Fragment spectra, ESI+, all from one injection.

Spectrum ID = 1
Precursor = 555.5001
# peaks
95.0837 = 68
99.0423 = 67
121.1020 = 67 [C9H13+]
133.0853 = 65
141.1648 = 79 [C10H21+]
169.2009 = 67
171.1407 = 66
237.2240 = 83
253.2145 = 219 [C16H29O2+]
267.2314 = 117 [C17H31O2+]
281.2476 = 999 [C18H33O2+]
282.2517 = 347
295.2686 = 78
536.4979 = 63
-> Ion formula probably C34H67O5+. This scan alone may not settle the call. Retention time: 9.2 min.

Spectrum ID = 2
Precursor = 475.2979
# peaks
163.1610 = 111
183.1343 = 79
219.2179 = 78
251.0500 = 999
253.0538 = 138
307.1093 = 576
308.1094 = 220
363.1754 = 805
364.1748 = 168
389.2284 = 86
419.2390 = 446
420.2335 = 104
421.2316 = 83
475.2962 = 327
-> The ion is C28H44O4P+. This scan alone may not settle the call. Retention time: 9.1 min.

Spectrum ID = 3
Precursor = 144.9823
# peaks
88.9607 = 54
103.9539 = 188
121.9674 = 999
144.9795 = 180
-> Ion formula probably C5H2N2NaS+. This scan alone may not settle the call. Some main peaks are unassigned, so the spectrum may be mixed. Retention time: 9.3 min.

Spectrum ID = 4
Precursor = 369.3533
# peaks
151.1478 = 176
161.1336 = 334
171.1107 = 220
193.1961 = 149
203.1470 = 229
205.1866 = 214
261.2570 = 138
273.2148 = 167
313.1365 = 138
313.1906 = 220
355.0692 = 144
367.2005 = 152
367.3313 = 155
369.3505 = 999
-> Ion formula probably C27H45+. This scan alone may not settle the call. Retention time: 9.0 min.

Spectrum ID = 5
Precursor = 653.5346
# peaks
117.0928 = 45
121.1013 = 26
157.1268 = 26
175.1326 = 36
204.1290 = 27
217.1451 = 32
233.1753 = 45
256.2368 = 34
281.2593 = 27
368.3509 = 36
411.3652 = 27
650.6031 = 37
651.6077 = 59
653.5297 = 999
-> By mass alone: 121.1013 C9H13+. Retention time: 9.1 min.

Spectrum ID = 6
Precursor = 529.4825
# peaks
115.0777 = 33
117.0922 = 41
135.1208 = 34
227.2005 = 195 [C14H27O2+]
233.1708 = 31
242.2218 = 36
255.2329 = 999 [C16H31O2+]
256.2372 = 177
257.1472 = 39
269.2421 = 64
274.2731 = 32
283.2658 = 31
361.2386 = 33
529.4894 = 47
-> Ion formula probably C32H65O5+. Retention time: 9.0 min.

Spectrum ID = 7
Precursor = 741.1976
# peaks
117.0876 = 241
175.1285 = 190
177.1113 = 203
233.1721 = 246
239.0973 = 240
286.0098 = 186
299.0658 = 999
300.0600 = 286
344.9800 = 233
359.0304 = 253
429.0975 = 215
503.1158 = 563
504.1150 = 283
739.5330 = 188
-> Reads as siloxane background ion. This scan alone may not settle the call. Retention time: 9.2 min.

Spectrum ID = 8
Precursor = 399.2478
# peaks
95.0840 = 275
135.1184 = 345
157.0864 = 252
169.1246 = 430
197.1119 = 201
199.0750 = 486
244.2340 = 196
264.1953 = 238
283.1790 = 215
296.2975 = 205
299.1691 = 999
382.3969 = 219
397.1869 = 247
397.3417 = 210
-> Ion formula probably C18H40O7P+. This scan alone may not settle the call. Some main peaks are unassigned, so the spectrum may be mixed. Retention time: 9.1 min.

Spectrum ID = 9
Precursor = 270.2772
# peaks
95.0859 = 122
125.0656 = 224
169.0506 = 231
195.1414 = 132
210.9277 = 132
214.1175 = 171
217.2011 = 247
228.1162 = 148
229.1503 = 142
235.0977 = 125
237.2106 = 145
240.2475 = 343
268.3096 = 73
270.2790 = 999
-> Ion formula probably C17H36NO+. This scan alone may not settle the call. Some main peaks are unassigned, so the spectrum may be mixed. Retention time: 9.0 min.

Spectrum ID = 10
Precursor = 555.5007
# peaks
83.0856 = 93 [C6H11+]
117.0922 = 102
142.9374 = 95
177.1148 = 106
219.2107 = 111 [C16H27+]
253.2153 = 127 [C16H29O2+]
254.2116 = 108
267.2338 = 255
281.2481 = 999 [C18H33O2+]
282.2527 = 161
309.2747 = 95
534.4998 = 166
536.4982 = 120
553.3947 = 100
-> Ion formula probably C34H67O5+. This scan alone may not settle the call. Retention time: 9.2 min.

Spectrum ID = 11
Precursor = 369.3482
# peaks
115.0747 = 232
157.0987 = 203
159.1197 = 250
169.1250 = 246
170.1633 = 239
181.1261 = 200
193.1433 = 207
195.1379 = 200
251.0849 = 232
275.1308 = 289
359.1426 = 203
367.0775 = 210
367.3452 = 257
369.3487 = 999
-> Ion formula probably C27H45+. This scan alone may not settle the call. Some main peaks are unassigned, so the spectrum may be mixed. Retention time: 9.2 min.

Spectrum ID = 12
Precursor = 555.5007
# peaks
85.1030 = 48
95.0883 = 50
151.0986 = 48
186.1510 = 57
191.1783 = 69 [C14H23+]
219.2193 = 57
237.2222 = 73 [C16H29O+]
253.2201 = 165
257.2475 = 52 [C16H33O2+]
267.2337 = 163
281.2484 = 999 [C18H33O2+]
282.2513 = 317
295.2743 = 57
298.3087 = 55
-> Ion formula probably C34H67O5+. This scan alone may not settle the call. Retention time: 9.3 min.

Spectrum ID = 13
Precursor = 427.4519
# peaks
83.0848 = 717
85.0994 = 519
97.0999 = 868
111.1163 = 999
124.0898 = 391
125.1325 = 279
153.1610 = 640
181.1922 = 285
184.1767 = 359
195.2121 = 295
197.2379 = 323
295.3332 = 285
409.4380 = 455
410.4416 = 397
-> Tentative formulas, best first: C28H59O2+, score 0.69. Top candidate: [M+H]+ of C28H58O2. If C28H59O2+: fragment formulas: 409.4380 C28H57O+, 295.3332 C21H43+, 125.1325 C9H17+, 111.1163 C8H15+, 97.0999 C7H13+, 83.0848 C6H11+. Retention time: 9.0 min.

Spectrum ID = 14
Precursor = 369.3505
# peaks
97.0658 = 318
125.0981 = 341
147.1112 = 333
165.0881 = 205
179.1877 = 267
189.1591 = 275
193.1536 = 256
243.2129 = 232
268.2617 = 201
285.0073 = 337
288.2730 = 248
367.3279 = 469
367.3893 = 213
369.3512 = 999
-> Ion formula probably C27H45+. This scan alone may not settle the call. Some main peaks are unassigned, so the spectrum may be mixed. Retention time: 9.0 min.

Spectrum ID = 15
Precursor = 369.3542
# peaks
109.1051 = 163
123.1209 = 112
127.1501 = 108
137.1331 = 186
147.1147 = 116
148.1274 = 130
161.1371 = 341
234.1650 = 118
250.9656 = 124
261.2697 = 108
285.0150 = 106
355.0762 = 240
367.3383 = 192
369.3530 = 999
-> Ion formula probably C27H45+. This scan alone may not settle the call. Retention time: 9.1 min.

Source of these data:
Organism: Homo sapiens
Instrument: maXis
Preparation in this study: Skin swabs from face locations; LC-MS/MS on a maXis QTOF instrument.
Run details: time: day 1, 4 hours after first use; material: facial skin swab; treatment: Colgate facial cleanser
Dataset: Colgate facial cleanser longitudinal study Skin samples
